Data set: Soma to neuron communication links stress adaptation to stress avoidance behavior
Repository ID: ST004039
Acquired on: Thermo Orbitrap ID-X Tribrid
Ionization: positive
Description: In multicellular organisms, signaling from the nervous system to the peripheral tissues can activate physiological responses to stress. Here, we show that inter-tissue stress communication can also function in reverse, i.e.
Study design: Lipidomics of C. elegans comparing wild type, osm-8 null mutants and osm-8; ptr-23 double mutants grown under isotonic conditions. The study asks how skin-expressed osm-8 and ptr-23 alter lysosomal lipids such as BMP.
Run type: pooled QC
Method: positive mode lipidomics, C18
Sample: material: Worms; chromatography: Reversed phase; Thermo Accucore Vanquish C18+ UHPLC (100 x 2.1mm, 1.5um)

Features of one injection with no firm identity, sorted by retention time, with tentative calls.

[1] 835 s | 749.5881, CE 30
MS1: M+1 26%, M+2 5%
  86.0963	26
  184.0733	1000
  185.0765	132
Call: [M+H]+ of PC 33:0, C41H82NO8P. The selected precursor is its M+1 isotope peak.

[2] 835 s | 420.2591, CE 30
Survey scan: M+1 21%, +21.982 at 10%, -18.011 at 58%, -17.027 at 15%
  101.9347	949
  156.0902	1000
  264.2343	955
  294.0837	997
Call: Ion formula probably C20H38NO8+. This scan alone may not settle the call. Much of the strong signal is not assigned to this ion.

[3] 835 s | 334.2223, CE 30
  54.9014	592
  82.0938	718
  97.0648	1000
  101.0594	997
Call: Ion formula probably C16H32NO6+. The spectrum may be mixed.
Candidates, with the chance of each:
  0.09 CCCCOC1C(C2COC(C)(C)O2)OC2OC(C)(C)OC21 as [M+NH4]+
  0.03 CCCCNC(=O)CCCCOC1OC(CO)C(O)C(O)C1C as [M+H]+
  0.88 other
Fragment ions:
  m/z 97.0648 C6H9O+
  m/z 101.0594 C5H9O2+

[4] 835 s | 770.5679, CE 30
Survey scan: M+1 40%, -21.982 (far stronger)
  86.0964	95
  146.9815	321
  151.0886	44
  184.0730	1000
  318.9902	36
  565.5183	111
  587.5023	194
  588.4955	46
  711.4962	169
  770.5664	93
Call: Ion C43H81NO8P+, likely [M+H]+ of C43H80NO8P; structure open. This scan alone may not settle the call.
Fragment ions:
  m/z 86.0964 C5H12N+
  m/z 184.0730 C5H15NO4P+
  m/z 565.5183 C36H69O4+
  m/z 587.5023 C38H67O4+
  m/z 711.4962 C40H72O8P+
  m/z 770.5664 precursor

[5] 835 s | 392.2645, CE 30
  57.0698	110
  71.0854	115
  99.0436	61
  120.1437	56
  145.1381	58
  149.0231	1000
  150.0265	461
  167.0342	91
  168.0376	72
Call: Ion formula probably C19H38NO7+. This spectrum alone may not be enough to confirm it. The spectrum may be mixed.
Fragment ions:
  m/z 57.0698 C4H9+
  m/z 71.0854 C5H11+
  m/z 99.0436 C5H7O2+
  m/z 149.0231 C8H5O3+
  m/z 167.0342 C8H7O4+

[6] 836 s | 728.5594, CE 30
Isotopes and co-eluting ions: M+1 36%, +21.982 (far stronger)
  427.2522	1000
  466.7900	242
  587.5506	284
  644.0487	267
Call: Ion formula probably C41H79NO7P+. This scan alone may not settle the call.

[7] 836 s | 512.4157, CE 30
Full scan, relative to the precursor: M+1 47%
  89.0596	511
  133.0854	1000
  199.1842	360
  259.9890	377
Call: Ion C26H58NO8+, likely [M+NH4]+ of C26H54O8; structure open.
Candidates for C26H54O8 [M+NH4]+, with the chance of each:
  0.34 Dodecylheptaglycol, CCCCCCCCCCCCOCCOCCOCCOCCOCCOCCOCCO
  0.11 CCCCCCOCCOCCOCCOCCOCCOCCOCCOCCCCCC
  0.10 CCCCCCCOCCOCCOCCOCCOCCOCCOCCOCCCCC
  0.45 other
Fragment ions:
  m/z 89.0596 C4H9O2+
  m/z 133.0854 C6H13O3+

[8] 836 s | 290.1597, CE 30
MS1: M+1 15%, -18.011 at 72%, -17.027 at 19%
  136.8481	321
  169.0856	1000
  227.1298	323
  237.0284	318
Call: Ion formula probably C13H24NO6+.
Candidates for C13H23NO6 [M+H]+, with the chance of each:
  0.18 diethyl 2-[(2S)-4-methyl-1-nitropentan-2-yl]propanedioate, CCOC(=O)C(C(=O)OCC)C(CC(C)C)C[N+](=O)[O-]
  0.82 other
Fragment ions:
  m/z 169.0856 C9H13O3+

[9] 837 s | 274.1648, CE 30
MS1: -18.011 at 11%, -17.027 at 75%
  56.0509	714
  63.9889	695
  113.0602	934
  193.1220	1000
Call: Ion formula C13H24NO5+; adduct and structure open. This scan alone may not settle the call.
Fragment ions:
  m/z 113.0602 C6H9O2+
  m/z 193.1220 C12H17O2+

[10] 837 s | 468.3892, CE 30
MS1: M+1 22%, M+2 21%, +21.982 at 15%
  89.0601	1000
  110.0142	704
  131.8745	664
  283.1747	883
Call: Ion formula probably C24H54NO7+.
Candidates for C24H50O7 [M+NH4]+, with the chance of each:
  0.30 Hexaethylene glycol monododecyl ether, CCCCCCCCCCCCOCCOCCOCCOCCOCCOCCO
  0.70 other
Fragment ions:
  m/z 283.1747 C12H27O7+

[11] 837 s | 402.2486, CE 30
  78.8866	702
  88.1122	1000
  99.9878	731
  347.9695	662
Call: Ion formula probably C20H36NO7+. This ion alone may not settle the call. Much of the strong signal is not assigned to this ion. The spectrum may be mixed.

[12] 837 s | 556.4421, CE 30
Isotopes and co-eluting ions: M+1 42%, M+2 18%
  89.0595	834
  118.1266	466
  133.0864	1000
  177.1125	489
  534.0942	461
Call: Ion C28H62NO9+, likely [M+NH4]+ of C28H58O9; structure open.
Candidates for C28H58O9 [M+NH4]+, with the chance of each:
  0.30 Octaethylene glycol monododecyl ether, CCCCCCCCCCCCOCCOCCOCCOCCOCCOCCOCCOCCO
  0.05 CCCCCCOCCOCCOCCOCCOCCOCCOCCOCCOCCCCCC
  0.03 CCCCCCCOCCOCCOCCOCCOCCOCCOCCOCCOCCCCC
  0.62 other
Fragment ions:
  m/z 89.0595 C4H9O2+
  m/z 133.0864 C6H13O3+
  m/z 177.1125 C8H17O4+

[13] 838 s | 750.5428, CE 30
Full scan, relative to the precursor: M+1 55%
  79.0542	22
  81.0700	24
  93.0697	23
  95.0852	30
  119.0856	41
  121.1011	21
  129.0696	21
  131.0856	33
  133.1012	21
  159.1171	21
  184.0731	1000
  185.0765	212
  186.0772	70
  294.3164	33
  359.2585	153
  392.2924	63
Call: Ion formula probably C43H77NO7P+.
Fragment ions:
  m/z 119.0856 C9H11+
  m/z 184.0731 C5H15NO4P+
  m/z 392.2924 C20H43NO4P+

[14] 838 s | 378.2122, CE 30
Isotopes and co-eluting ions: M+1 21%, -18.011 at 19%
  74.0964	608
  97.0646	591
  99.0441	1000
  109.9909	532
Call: Ion formula probably C17H32NO8+. This scan alone may not settle the call.
Fragment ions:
  m/z 74.0964 C4H12N+
  m/z 97.0646 C6H9O+
  m/z 99.0441 C5H7O2+

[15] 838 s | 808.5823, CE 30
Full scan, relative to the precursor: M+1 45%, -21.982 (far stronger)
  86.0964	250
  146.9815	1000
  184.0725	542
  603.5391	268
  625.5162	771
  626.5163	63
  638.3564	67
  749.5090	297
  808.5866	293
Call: Ion C44H84NNaO8P+, likely [M+Na]+ of C44H84NO8P; structure open. Likely class: Glycerophospholipids.
Fragment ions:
  m/z 86.0964 C5H12N+
  m/z 146.9815 C2H5NaO4P+
  m/z 749.5090 C41H75NaO8P+
  m/z 808.5866 precursor

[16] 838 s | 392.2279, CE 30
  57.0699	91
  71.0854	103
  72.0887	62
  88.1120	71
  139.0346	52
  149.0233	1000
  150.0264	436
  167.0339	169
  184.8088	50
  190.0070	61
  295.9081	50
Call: Ion formula probably C18H34NO8+. This spectrum alone may not be enough to confirm it. The spectrum may be mixed.
Fragment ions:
  m/z 57.0699 C4H9+
  m/z 71.0854 C5H11+
  m/z 149.0233 C8H5O3+
  m/z 167.0339 C8H7O4+

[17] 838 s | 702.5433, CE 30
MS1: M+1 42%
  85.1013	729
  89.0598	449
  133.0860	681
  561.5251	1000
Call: Ion formula probably C39H77NO7P+. Likely class: Glycerophospholipids.
Fragment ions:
  m/z 85.1013 C6H13+

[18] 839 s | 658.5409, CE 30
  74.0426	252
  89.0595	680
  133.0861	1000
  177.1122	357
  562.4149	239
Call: Ion formula probably C41H72NO5+. The spectrum may be mixed.

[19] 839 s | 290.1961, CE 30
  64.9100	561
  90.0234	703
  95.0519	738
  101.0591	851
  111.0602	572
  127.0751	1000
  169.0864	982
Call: Ion formula probably C14H28NO5+. This scan alone may not settle the call. Much of the strong signal is not assigned to this ion. The spectrum may be mixed.

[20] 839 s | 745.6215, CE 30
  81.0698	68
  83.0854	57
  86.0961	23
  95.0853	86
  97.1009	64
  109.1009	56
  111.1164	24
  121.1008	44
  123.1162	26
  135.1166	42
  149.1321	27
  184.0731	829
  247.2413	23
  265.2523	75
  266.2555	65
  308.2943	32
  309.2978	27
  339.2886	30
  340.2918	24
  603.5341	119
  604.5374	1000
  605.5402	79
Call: Ion formula probably C42H86N2O6P+. The spectrum may be mixed.

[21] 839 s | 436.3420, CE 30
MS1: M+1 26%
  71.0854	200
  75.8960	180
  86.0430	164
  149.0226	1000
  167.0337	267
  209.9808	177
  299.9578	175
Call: Ion C26H46NO4+, likely [M+NH4]+ of C26H42O4; structure open.
Candidates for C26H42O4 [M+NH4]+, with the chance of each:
  0.11 Dinonyl phthalate, CCCCCCCCCOC(=O)c1ccccc1C(=O)OCCCCCCCCC
  0.05 Octyl decyl phthalate, CCCCCCCCCCOC(=O)c1ccccc1C(=O)OCCCCCCCC
  0.04 1-O-heptyl 2-O-undecyl benzene-1,2-dicarboxylate, CCCCCCCCCCCOC(=O)c1ccccc1C(=O)OCCCCCCC
  0.03 bis(2-ethylheptyl) benzene-1,2-dicarboxylate, CCCCCC(CC)COC(=O)c1ccccc1C(=O)OCC(CC)CCCCC
  0.77 other
Fragment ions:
  m/z 71.0854 C5H11+
  m/z 149.0226 C8H5O3+
  m/z 167.0337 C8H7O4+

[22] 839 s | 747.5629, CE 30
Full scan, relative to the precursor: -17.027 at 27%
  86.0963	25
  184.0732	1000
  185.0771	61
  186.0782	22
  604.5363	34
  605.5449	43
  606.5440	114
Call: Ion formula probably C40H80N2O8P+. This ion alone may not settle the call.
Fragment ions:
  m/z 184.0732 C5H15NO4P+
  m/z 606.5440 C38H72NO4+
